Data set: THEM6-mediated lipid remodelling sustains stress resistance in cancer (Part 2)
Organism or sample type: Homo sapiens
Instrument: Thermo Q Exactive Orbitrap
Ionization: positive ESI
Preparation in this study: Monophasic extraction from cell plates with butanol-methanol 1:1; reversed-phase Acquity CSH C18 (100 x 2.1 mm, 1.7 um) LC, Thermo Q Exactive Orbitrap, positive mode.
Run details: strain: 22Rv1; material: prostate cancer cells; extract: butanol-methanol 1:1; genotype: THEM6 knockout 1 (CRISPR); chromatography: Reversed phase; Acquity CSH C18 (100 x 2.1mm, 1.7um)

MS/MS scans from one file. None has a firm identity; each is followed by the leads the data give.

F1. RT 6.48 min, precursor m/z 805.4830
- 283.0194 ... 100 <C6H13NaO9P+>
- 184.0739 ... 12 <C9H12O4+•>
- 523.4709 ... 11
- 542.0989 ... 8
- 246.2608 ... 7
- 143.0115 ... 7
- 622.5410 ... 6
- 502.7422 ... 6
- 181.1703 ... 6
- 654.0009 ... 6
What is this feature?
Probably PI 30:0, C39H75O13P, as [M+Na]+.

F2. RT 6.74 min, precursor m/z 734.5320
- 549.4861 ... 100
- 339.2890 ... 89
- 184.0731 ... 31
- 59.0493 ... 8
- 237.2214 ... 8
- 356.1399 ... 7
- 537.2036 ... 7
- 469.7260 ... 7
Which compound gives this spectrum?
Tentative formulas, best first: C39H77NO9P+ (86% of fragment height). The first would be C39H76NO9P as [M+H]+. Assuming C39H77NO9P+: assigned ions: 549.4861 C35H65O4+, 339.2890 C21H39O3+, 237.2214 C16H29O+, 184.0731 C5H15NO4P+, 59.0493 C3H7O+.

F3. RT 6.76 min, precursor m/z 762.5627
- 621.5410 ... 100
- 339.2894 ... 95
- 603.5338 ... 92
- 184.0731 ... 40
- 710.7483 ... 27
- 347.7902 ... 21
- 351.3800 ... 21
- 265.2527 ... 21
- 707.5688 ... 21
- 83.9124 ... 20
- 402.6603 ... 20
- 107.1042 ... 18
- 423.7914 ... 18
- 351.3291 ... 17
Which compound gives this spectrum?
Tentative composition C41H81NO9P+.

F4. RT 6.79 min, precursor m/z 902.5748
- 625.5222 ... 100
- 339.2896 ... 39 <C21H39O3+>
- 164.8226 ... 11
- 486.5800 ... 11
- 437.1537 ... 11
- 304.2477 ... 10 <C16H34NO4+>
- 87.9480 ... 9
Which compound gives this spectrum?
Tentative composition C47H85NO13P+. Class: Glycerophospholipids.

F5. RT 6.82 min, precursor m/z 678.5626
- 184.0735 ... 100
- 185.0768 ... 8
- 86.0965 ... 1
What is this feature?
Probably SM 32:0;O2, C37H77N2O6P, as [M+H]+. The selected precursor is its M+1 isotope peak.

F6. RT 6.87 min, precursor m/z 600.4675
- 133.0856 ... 100 <C6H13O3+>
- 89.0596 ... 89 <C4H9O2+>
- 404.8467 ... 68
- 386.8365 ... 62
- 415.2538 ... 53 <C18H39O10+>
- 177.1128 ... 21 <C8H17O4+>
- 202.9468 ... 16
- 153.1558 ... 15
- 160.9071 ... 14
- 98.0117 ... 12
Annotation?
[M+NH4]+ of C30H62O10; probably Polidocanol, CCCCCCCCCCCCOCCOCCOCCOCCOCCOCCOCCOCCOCCO or a near isomer. Class: Organooxygen compounds.
Candidates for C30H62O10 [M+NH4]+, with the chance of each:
  Polidocanol, CCCCCCCCCCCCOCCOCCOCCOCCOCCOCCOCCOCCOCCO: 87%
  none of these: 13%

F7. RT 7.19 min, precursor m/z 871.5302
- 283.0183 ... 100 <C6H13NaO9P+>
- 589.5203 ... 10 <C38H69O4+>
- 341.1640 ... 9
- 821.1032 ... 8
- 868.4316 ... 8
- 415.1568 ... 7 <C17H28NaO10+>
- 217.1476 ... 7
Which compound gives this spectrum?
C44H81NaO13P+; most likely C44H81O13P as [M+Na]+. No structure assigned. Class: Glycerophospholipids.

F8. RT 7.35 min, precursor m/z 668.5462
- 250.2526 ... 100 <C17H32N+>
- 668.5371 ... 21
- 488.4799 ... 11
- 250.2763 ... 8
- 264.2705 ... 7
- 570.3730 ... 6
- 238.2542 ... 6
- 113.9917 ... 5
- 323.0615 ... 5
- 217.2235 ... 5
- 67.0331 ... 4
Identity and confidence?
Tentatively the lipid HexCer 33:1;O2 (C39H75NO8, [M+H-H2O]+). Another ion of the same compound would help confirm this.

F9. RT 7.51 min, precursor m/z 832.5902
- 184.0734 ... 100 <C5H15NO4P+>
- 91.3667 ... 10
- 595.8409 ... 6
- 193.6801 ... 5
- 83.3648 ... 5
- 122.3257 ... 5
- 80.5338 ... 4
- 61.9659 ... 4
- 108.8020 ... 4
Annotation?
Probably PC 40:7, C48H82NO8P, as [M+H]+. A better scan would help confirm this.

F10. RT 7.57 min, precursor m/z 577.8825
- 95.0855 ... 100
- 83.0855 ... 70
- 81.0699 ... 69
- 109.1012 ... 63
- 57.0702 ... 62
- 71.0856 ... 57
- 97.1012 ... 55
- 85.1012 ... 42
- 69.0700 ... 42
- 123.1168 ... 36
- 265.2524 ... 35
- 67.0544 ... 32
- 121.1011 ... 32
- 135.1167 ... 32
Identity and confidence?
By mass alone: 135.1167 C10H15+, 123.1168 C9H15+, 121.1011 C9H13+, 109.1012 C8H13+, 97.1012 C7H13+, 95.0855 C7H11+, 85.1012 C6H13+, 83.0855 C6H11+, 81.0699 C6H9+, 71.0856 C5H11+, 69.0700 C5H9+, 67.0544 C5H7+, 57.0702 C4H9+.

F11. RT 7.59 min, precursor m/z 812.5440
- 627.5339 ... 100 <C41H71O4+>
- 91.3743 ... 43
- 689.9818 ... 10
- 608.2220 ... 9
- 67.5410 ... 8
- 90.8276 ... 7
- 111.7740 ... 6
- 73.4758 ... 6
What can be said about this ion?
Ion formula C44H79NO10P+; adduct and structure open. Class: Glycerophospholipids.

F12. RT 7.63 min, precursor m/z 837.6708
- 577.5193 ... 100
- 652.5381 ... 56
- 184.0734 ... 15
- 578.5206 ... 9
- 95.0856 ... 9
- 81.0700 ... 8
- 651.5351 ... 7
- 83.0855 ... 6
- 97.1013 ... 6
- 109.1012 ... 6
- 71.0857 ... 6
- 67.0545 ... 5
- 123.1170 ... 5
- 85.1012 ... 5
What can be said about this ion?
By mass alone: 109.1012 C8H13+, 97.1013 C7H13+, 95.0856 C7H11+, 83.0855 C6H11+, 81.0700 C6H9+, 71.0857 C5H11+, 67.0545 C5H7+.

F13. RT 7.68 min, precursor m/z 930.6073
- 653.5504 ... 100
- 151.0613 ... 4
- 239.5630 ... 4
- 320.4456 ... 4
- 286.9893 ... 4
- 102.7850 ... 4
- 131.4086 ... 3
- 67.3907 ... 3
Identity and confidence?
C49H89NO13P+; most likely C49H85O13P as [M+NH4]+. No structure assigned. Class: Glycerophospholipids.

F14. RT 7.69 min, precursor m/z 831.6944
- 184.0734 ... 100 <C5H15NO4P+>
- 86.0963 ... 3
Annotation?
C47H96N2O7P+; most likely C47H95N2O7P as [M+H]+. No structure assigned.

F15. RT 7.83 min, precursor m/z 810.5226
- 184.0732 ... 100
- 207.9981 ... 47 <C3H8NNaO6P+>
- 185.0769 ... 23
- 603.5348 ... 10
- 186.0780 ... 6
- 120.9664 ... 5
- 625.5211 ... 2
- 669.5318 ... 1
- 86.0962 ... 1
- 336.3099 ... 1
- 99.9782 ... 1
- 133.8609 ... 1
Annotation?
Tentative composition C42H78NNaO10P+. Another ion of the same compound would help confirm this.

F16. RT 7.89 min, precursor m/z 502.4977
- 264.2685 ... 100 <C18H34N+>
- 502.4979 ... 19 <C34H64NO+ (precursor)>
- 95.9508 ... 3
- 83.9915 ... 3
- 51.9963 ... 3
What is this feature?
Tentative composition C34H64NO+.

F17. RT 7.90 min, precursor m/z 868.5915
- 591.5363 ... 100 <C38H71O4+>
- 442.4062 ... 12 <C30H52NO+>
- 246.9115 ... 11 <C2O12P+>
- 363.9480 ... 10
What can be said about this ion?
Probably PI 35:1, C44H83O13P, as [M+NH4]+.

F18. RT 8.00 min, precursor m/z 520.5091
- 264.2688 ... 100 <C18H34N+>
- 469.3574 ... 9
- 90.1854 ... 8
- 90.2724 ... 8
- 72.1735 ... 7
- 101.4731 ... 7
- 51.6732 ... 5
What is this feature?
Probably Cer 34:1;O2, C34H67NO3, as [M+H-H2O]+. A better scan would help confirm this.

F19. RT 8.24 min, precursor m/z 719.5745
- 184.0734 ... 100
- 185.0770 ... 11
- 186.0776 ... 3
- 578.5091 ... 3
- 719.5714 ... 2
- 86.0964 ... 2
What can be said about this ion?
Probably PC O-32:1, C40H80NO7P, as [M+H]+. The selected precursor is its M+1 isotope peak.

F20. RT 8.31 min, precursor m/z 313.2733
- 313.2736 ... 100 <C19H37O3+ (precursor)>
- 71.0857 ... 18 <C5H11+>
- 57.0702 ... 17 <C4H9+>
- 85.1012 ... 15 <C6H13+>
- 95.0855 ... 11 <C7H11+>
- 257.2478 ... 8 <C16H33O2+>
- 81.0699 ... 7 <C6H9+>
- 109.1011 ... 7 <C8H13+>
- 83.0854 ... 7 <C6H11+>
- 57.0338 ... 5 <C3H5O+>
- 97.1010 ... 5 <C7H13+>
- 239.2376 ... 3 <C16H31O+>
- 123.1169 ... 3 <C9H15+>
- 69.0700 ... 3 <C5H9+>
Best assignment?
Probably MG 16:0, C19H38O4, as [M+H-H2O]+.

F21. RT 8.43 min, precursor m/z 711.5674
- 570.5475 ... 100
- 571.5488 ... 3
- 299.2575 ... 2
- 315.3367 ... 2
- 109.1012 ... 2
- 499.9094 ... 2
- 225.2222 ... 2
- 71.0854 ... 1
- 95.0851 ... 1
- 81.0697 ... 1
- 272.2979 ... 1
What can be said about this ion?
Neutral losses: C2H8NO4P to 570.5475. Tentative formulas, best first: C44H75N2O5+ (82% of fragment height).

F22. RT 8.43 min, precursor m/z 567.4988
- 313.2738 ... 100 <C19H37O3+>
- 311.2575 ... 95 <C19H35O3+>
- 549.4871 ... 56 <C35H65O4+>
- 95.0855 ... 17 <C7H11+>
- 239.2368 ... 16 <C16H31O+>
- 123.1166 ... 15 <C9H15+>
- 83.0856 ... 9 <C6H11+>
- 81.0698 ... 9 <C6H9+>
- 237.2209 ... 8 <C16H29O+>
- 57.0702 ... 8 <C4H9+>
- 109.1014 ... 8 <C8H13+>
- 219.2104 ... 6 <C16H27+>
- 257.2468 ... 6 <C16H33O2+>
- 97.1014 ... 6 <C7H13+>
Annotation?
Tentative composition C35H67O5+.

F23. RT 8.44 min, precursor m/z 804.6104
- 184.0734 ... 100 <C5H15NO4P+>
- 804.6133 ... 6 <C44H87NO9P+ (precursor)>
- 185.0783 ... 2
Which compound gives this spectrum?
C44H87NO9P+; most likely C44H86NO9P as [M+H]+. No structure assigned. Class: Glycerophospholipids.

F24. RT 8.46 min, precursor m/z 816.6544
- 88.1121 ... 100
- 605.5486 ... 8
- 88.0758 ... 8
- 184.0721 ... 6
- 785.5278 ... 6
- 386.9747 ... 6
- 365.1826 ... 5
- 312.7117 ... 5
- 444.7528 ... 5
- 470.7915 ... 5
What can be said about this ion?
By mass alone: 88.1121 C5H14N+, 88.0758 C4H10NO+.

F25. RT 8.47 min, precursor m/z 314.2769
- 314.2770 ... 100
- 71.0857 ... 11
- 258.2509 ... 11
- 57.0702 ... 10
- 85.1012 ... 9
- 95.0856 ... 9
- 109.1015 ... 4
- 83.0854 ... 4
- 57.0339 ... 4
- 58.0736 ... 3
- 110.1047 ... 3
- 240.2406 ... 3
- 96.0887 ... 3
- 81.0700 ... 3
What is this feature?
By mass alone: 109.1015 C8H13+, 95.0856 C7H11+, 85.1012 C6H13+, 83.0854 C6H11+, 81.0700 C6H9+, 71.0857 C5H11+, 57.0702 C4H9+, 57.0339 C3H5O+.

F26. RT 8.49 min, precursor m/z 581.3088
- 339.2890 ... 100 <C21H39O3+>
- 155.0103 ... 89 <C3H8O5P+>
- 265.2523 ... 29 <C18H33O+>
- 247.2416 ... 8 <C18H31+>
- 317.0636 ... 7 <C9H18O10P+>
- 98.9842 ... 5 <H4O4P+>
- 121.1008 ... 5 <C9H13+>
- 95.0855 ... 5 <C7H11+>
- 215.0691 ... 5
- 427.3118 ... 5
- 382.3090 ... 4
- 71.0860 ... 4 <C5H11+>
- 69.0702 ... 4 <C5H9+>
- 250.2453 ... 4
What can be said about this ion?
Tentatively the lipid LPI 18:1 (C27H51O12P, [M+H-H2O]+).

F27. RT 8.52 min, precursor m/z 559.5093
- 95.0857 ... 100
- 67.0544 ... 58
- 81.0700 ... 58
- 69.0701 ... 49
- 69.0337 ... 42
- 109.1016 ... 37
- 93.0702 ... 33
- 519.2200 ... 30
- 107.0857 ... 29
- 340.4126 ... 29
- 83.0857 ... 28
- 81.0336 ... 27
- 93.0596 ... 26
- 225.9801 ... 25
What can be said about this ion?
Tentative formulas, best first: C37H67O3+ (74% of fragment height). The first would be C37H66O3 as [M+H]+. Assuming C37H67O3+: fragment formulas: 109.1016 C8H13+, 107.0857 C8H11+, 95.0857 C7H11+, 93.0702 C7H9+, 83.0857 C6H11+, 81.0700 C6H9+, 81.0336 C5H5O+, 69.0701 C5H9+, 69.0337 C4H5O+, 67.0544 C5H7+.

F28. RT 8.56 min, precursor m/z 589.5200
- 589.5217 ... 100 <C38H69O4+ (precursor)>
- 95.0853 ... 25 <C7H11+>
- 135.1172 ... 20 <C10H15+>
- 69.0699 ... 19 <C5H9+>
- 109.1012 ... 16 <C8H13+>
- 243.2255 ... 15
- 121.1006 ... 15 <C9H13+>
- 83.0853 ... 13 <C6H11+>
- 81.0697 ... 13 <C6H9+>
- 389.8969 ... 13
- 166.9856 ... 12
- 176.1631 ... 12
Annotation?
C38H69O4+; most likely C38H70O5 as [M+H-H2O]+. No structure assigned.

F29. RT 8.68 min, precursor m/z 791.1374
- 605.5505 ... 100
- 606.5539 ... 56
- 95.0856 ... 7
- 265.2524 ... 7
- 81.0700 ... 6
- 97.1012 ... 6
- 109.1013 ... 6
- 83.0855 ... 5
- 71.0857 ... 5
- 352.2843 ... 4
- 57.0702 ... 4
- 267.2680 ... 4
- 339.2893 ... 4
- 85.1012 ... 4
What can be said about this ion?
By mass alone: 109.1013 C8H13+, 97.1012 C7H13+, 95.0856 C7H11+, 81.0700 C6H9+.
